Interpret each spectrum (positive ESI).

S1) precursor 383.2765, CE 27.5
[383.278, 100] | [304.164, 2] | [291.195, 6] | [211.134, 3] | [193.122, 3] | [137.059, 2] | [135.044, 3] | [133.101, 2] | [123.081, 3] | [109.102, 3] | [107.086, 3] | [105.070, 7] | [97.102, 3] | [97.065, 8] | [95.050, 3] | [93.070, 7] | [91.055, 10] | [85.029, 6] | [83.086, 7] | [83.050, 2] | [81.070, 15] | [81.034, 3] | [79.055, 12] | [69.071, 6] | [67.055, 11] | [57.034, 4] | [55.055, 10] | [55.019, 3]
By mass alone: 81.070 C6H9+, 79.055 C6H7+, 67.055 C5H7+. No formula scored well. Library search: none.

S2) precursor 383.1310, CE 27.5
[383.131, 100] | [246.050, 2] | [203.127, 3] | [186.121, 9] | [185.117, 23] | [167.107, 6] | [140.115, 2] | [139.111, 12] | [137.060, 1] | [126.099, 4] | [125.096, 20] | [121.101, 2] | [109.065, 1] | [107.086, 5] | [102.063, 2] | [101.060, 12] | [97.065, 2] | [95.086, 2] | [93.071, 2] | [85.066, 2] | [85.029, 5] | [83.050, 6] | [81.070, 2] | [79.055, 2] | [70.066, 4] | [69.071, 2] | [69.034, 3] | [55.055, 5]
By mass alone: 125.096 C8H13O+, 101.060 C5H9O2+, 83.050 C5H7O+. No formula scored well. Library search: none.

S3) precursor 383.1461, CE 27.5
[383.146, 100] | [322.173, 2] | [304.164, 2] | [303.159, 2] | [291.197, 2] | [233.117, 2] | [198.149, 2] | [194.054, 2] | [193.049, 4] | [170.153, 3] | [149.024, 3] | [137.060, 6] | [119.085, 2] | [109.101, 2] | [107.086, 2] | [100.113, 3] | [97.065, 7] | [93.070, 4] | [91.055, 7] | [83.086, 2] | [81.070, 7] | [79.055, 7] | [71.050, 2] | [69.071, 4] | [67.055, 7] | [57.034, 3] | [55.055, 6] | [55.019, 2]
Main product ions: 97.065 C6H9O+, 81.070 C6H9+. Tentative composition C20H24NaO6+.
Structure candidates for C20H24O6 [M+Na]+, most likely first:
- 0.25 Triptolide, CC(C)C12OC1C1OC13C1(C)CCC4=C(COC4=O)C1CC1OC13C2O
- 0.75 none of these

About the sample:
Species named by the depositors: Cycas revoluta
Instrument: Q Exactive
Dataset: Reference metabolome of Cycas revoluta, several tissues, redundant spectra removed
